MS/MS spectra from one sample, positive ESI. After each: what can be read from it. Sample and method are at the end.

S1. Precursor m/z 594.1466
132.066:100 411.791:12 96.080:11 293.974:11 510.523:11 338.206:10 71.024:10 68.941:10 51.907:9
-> No confident match or formula. Elutes at 0.7 min.

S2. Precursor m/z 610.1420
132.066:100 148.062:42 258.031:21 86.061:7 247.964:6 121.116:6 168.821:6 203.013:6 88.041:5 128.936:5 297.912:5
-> No confident match or formula. Elutes at 0.7 min.

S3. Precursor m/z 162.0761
98.061:100[C5H8NO+ (CH2O2 + H2O lost)] 84.960:17 116.973:12 127.019:3
-> Likely formula C6H11NO4 ([M+H]+, ion C6H12NO4+). Class: Carboxylic acids and derivatives. Estimated probability 0.78. Elutes at 0.9 min.
Ranked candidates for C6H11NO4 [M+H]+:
- 0.36 Aminoadipate, NC(CCCC(=O)O)C(=O)O
- 0.06 2-Amino-3-methylpentanedioic acid, CC(CC(=O)O)C(N)C(=O)O
- 0.04 hydroxyallysine, NC(CCC(O)C=O)C(=O)O
- 0.54 not listed

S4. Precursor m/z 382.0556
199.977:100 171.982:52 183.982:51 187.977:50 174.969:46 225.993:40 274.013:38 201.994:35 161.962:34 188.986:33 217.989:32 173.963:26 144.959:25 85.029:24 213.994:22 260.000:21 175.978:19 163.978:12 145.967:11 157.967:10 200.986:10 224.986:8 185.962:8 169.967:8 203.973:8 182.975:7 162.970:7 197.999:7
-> Reads as inorganic or metal-containing ion. Estimated probability 0.65. Elutes at 0.9 min.

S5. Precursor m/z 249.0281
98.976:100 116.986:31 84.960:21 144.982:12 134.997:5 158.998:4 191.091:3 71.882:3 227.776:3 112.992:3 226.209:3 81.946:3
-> Reads as inorganic or metal-containing ion. Estimated probability 0.80. Elutes at 0.9 min.

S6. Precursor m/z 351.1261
187.058:100[C6H12NaO5+] 157.035:11[C3H9O7+] 101.874:6 98.994:5
-> Ion formula probably C12H24NaO10+. Estimated probability 0.69. Elutes at 0.9 min.

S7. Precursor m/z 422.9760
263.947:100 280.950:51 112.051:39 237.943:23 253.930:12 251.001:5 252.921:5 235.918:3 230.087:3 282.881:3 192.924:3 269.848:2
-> Reads as inorganic or metal-containing ion. Estimated probability 0.80. Elutes at 1.2 min.

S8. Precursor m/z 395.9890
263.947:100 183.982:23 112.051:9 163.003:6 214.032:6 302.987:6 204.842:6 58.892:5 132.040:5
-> Reads as inorganic or metal-containing ion. Estimated probability 0.65. Elutes at 1.2 min.

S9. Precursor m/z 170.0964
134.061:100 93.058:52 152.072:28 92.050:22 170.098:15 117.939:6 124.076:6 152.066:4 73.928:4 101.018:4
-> The ion is C12H12N+. Much of the strong signal is not assigned to this ion. Elutes at 1.9 min.

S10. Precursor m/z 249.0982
110.072:100[C5H8N3+] 176.083:25[C9H10N3O+ (C2H3NO2 lost)] 228.848:14 98.889:13 52.013:13 139.855:12
-> Ion formula probably C11H13N4O3+. Estimated probability 0.68. Elutes at 3.5 min.

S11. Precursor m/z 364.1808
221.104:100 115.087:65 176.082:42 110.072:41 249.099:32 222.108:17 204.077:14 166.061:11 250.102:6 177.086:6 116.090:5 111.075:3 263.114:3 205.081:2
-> Likely Thyrotropin releasing hormone, NC(=O)C1CCCN1C(=O)C(Cc1cnc[nH]1)NC(=O)C1CCC(=O)N1 or a close isomer (C16H22N6O4, [M+H]+). What was isolated is the M+1 isotope of that ion. Estimated probability 0.80. Elutes at 3.6 min.

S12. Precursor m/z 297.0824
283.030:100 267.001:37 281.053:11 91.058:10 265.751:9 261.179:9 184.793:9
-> Probably not a sample metabolite as such: iron adduct ion, FeC10H25O4S+. Estimated probability 0.68. Elutes at 3.9 min.

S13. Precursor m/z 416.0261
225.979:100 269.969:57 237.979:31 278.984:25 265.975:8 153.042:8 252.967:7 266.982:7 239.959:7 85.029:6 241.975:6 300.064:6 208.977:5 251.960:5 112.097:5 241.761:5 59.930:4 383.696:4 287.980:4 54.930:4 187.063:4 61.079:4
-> Reads as inorganic or metal-containing ion. Estimated probability 0.65. Elutes at 4.4 min.

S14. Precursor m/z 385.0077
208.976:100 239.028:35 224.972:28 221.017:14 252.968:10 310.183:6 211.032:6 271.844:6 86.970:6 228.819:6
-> Reads as inorganic or metal-containing ion. Estimated probability 0.65. Elutes at 4.4 min.

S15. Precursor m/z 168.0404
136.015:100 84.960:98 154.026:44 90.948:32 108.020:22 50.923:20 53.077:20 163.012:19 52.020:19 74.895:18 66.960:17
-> Precursor loses CH4O to 136.015, C2H4O2 to 108.020. Elutes at 4.4 min.

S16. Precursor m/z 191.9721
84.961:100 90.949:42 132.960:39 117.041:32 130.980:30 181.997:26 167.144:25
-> Reads as inorganic or metal-containing ion. Estimated probability 0.80. Elutes at 10.2 min.

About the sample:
Acquired on: Thermo Fusion
Material: metabolite standards
Run type: standard
Project: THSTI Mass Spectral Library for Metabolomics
